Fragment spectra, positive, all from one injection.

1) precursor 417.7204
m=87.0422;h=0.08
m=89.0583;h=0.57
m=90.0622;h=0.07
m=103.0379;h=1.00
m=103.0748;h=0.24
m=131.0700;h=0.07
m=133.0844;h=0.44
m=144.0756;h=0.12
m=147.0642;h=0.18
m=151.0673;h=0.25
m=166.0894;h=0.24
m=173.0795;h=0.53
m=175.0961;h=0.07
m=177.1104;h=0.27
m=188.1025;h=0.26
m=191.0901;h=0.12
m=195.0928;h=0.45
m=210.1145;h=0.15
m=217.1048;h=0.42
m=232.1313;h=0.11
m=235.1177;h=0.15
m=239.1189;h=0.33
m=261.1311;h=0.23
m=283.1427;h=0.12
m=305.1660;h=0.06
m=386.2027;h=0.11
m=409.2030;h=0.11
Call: Fragments with one fitting formula: 144.0756 C5H10N3O2+, 103.0379 C4H7O3+. RT 3.2 min.

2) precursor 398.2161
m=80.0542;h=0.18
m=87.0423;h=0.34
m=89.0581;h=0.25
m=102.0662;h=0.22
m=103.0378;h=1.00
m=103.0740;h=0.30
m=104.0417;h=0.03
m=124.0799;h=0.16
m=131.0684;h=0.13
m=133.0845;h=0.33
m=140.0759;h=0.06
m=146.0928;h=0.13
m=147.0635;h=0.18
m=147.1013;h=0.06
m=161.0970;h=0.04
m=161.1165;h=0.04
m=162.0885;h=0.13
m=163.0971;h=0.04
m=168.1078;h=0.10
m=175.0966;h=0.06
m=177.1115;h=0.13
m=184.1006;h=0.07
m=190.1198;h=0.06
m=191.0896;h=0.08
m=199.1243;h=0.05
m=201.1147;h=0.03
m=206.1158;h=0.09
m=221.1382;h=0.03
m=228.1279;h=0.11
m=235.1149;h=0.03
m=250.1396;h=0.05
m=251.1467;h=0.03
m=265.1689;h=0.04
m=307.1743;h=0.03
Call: Likely magnesium adduct ion: MgC16H37NO6Cl+. RT 3.2 min.

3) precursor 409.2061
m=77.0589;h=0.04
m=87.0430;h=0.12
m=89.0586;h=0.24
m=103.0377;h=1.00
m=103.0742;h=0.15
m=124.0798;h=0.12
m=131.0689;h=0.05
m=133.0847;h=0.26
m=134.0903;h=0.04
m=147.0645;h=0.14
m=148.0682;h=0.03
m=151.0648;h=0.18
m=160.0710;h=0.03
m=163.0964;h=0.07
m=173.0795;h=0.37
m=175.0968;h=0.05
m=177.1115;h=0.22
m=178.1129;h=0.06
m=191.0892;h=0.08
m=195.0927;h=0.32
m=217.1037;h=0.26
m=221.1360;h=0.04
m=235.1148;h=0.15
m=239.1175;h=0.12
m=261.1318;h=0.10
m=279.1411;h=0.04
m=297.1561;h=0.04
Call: Fragments with one fitting formula: 89.0586 C4H9O2+, 87.0430 C4H7O2+. RT 3.2 min.

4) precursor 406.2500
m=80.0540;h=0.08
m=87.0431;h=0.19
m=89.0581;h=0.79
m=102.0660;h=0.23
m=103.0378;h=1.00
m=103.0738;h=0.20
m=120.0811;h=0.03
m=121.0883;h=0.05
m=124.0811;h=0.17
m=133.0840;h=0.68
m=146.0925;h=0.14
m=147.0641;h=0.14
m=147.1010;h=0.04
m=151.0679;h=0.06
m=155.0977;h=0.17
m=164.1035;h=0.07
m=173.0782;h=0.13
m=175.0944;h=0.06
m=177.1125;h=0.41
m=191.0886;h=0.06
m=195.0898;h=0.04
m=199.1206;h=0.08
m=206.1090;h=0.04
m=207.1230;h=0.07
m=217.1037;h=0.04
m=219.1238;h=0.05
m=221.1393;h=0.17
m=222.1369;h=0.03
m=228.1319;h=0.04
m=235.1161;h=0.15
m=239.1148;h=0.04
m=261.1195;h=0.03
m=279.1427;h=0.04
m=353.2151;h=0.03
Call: Fragments with one fitting formula: 103.0378 C4H7O3+, 87.0431 C4H7O2+. RT 3.2 min.

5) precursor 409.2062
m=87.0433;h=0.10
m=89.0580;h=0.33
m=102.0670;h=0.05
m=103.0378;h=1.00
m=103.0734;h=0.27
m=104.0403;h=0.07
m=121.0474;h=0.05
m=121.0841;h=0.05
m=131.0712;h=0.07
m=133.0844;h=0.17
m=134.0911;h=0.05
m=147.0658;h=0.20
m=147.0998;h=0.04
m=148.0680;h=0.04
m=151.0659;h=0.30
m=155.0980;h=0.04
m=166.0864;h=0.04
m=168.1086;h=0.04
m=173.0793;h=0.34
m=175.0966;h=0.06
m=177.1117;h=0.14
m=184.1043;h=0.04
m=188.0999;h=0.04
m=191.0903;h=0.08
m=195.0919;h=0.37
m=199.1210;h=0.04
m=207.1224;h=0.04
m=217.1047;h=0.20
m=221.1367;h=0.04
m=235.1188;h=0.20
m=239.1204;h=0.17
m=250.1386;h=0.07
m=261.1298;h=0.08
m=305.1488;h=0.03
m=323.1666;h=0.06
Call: Fragments with one fitting formula: 103.0378 C4H7O3+, 87.0433 C4H7O2+. RT 3.3 min.

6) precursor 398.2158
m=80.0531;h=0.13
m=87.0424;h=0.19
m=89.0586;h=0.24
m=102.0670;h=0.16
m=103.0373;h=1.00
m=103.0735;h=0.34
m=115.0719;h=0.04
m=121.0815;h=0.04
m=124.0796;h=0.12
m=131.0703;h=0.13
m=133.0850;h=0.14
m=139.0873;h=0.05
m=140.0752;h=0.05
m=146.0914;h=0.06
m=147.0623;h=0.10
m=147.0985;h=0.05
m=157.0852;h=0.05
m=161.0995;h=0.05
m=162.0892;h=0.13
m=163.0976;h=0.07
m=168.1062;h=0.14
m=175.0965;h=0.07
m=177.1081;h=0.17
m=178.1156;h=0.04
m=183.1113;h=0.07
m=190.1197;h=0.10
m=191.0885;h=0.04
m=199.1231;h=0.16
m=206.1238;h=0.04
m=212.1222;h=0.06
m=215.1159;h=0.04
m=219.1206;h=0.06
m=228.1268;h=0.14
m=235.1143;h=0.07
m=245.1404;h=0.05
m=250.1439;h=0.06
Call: Likely magnesium adduct ion: MgC16H37NO6Cl+. RT 3.3 min.

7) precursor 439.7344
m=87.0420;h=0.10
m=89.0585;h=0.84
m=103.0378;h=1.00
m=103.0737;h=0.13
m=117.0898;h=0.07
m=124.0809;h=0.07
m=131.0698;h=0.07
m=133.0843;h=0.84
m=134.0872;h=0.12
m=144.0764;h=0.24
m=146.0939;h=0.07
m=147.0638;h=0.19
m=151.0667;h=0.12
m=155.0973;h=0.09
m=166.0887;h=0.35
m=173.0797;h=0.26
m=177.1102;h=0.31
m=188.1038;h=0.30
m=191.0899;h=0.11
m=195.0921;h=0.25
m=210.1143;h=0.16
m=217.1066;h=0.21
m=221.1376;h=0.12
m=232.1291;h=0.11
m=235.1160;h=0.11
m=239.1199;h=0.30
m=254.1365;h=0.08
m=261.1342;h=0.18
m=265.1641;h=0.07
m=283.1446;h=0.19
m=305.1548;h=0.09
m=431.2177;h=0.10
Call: Fragments with one fitting formula: 103.0378 C4H7O3+, 89.0585 C4H9O2+. RT 3.3 min.

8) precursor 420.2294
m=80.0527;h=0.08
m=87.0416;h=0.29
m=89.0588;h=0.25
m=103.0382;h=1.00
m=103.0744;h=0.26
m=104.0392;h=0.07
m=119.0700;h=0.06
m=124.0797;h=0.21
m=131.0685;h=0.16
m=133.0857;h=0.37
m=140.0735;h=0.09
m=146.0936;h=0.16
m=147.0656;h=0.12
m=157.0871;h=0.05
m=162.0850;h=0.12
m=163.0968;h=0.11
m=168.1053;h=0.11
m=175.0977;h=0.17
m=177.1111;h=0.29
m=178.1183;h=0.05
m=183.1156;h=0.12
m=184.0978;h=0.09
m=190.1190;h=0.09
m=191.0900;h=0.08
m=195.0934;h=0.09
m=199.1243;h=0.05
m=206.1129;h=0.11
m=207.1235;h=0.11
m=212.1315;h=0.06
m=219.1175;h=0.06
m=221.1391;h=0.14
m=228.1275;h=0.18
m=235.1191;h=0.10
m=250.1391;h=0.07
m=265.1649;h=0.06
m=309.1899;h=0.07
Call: Fragments with one fitting formula: 119.0700 C5H11O3+, 103.0382 C4H7O3+, 89.0588 C4H9O2+. RT 3.3 min.

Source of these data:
Organism or sample type: Homo sapiens
Mass spectrometer: maXis
Study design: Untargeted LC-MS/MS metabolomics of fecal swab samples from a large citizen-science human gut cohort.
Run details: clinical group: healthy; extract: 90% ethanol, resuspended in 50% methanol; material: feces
Study: AmericanGut3K dataset
Tags: Fecal
